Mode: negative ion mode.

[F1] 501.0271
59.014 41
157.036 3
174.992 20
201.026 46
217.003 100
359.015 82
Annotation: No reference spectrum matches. Ranked ion formulas (unconfirmed): C18H17N2O11S2-, score 0.15. Low-mass fragments fit 59.014 C2H3O2-. Energy setting: 27.5.

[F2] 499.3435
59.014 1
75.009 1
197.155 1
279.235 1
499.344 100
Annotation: Ion C31H47O5-, likely [M-H]- of C31H48O5; structure open. Energy setting: 27.5.
Annotated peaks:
499.344 = C31H47O5- precursor
197.155 = C12H21O2-
75.009 = C2H3O3-
59.014 = C2H3O2-

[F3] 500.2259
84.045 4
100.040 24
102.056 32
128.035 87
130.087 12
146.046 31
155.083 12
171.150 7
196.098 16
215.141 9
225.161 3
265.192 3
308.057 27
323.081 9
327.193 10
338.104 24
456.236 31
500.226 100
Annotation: Best ion formula, uncertain: C23H30N7O6-. Energy setting: 27.5.
Annotated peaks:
500.226 = C23H30N7O6- precursor
456.236 = C22H30N7O4-
308.057 = C17H10NO5-
215.141 = C10H19N2O3-
196.098 = C10H14NO3-
171.150 = C9H19N2O-
155.083 = C7H11N2O2-
146.046 = C5H8NO4-
130.087 = C6H12NO2-
128.035 = C5H6NO3-
102.056 = C4H8NO2-
100.040 = C4H6NO2-
84.045 = C4H6NO-

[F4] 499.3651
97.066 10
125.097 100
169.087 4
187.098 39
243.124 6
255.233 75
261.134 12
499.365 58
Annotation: Best ion formula, uncertain: C28H51O7-. Energy setting: 27.5.
Annotated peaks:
499.365 = C28H51O7- precursor
261.134 = C12H21O6-
255.233 = C16H31O2-
243.124 = C12H19O5-
187.098 = C9H15O4-
125.097 = C8H13O-
97.066 = C6H9O-

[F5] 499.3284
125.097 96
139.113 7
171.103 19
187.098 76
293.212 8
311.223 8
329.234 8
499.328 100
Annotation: Ion C27H47O8-, likely [M-H]- of C27H48O8; structure open. Energy setting: 27.5.
Annotated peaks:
499.328 = C27H47O8- precursor
329.234 = C18H33O5-
311.223 = C18H31O4-
293.212 = C18H29O3-
187.098 = C9H15O4-
171.103 = C9H15O3-
139.113 = C9H15O-
125.097 = C8H13O-

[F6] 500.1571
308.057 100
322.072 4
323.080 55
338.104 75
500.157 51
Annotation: Ion C25H26NO10-, likely [M-H]- of C25H27NO10; structure open. Energy setting: 27.5.
Annotated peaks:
500.157 = C25H26NO10- precursor
338.104 = C19H16NO5-
323.080 = C18H13NO5-•
322.072 = C18H12NO5-
308.057 = C17H10NO5-

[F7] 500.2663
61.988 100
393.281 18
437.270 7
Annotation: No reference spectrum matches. Ranked ion formulas (unconfirmed): C28H38NO7-, score 0.44. Energy setting: 27.5.

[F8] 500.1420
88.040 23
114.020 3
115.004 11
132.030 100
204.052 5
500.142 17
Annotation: Ion C21H26NO13-, likely [M-H]- of C21H27NO13; structure open. Energy setting: 27.5.
Annotated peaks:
500.142 = C21H26NO13- precursor
204.052 = C7H10NO6-
132.030 = C4H6NO4-
115.004 = C4H3O4-
88.040 = C3H6NO2-

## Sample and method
Organism listed for the study: Coptis chinensis
Mass spectrometer: Q Exactive
Dataset: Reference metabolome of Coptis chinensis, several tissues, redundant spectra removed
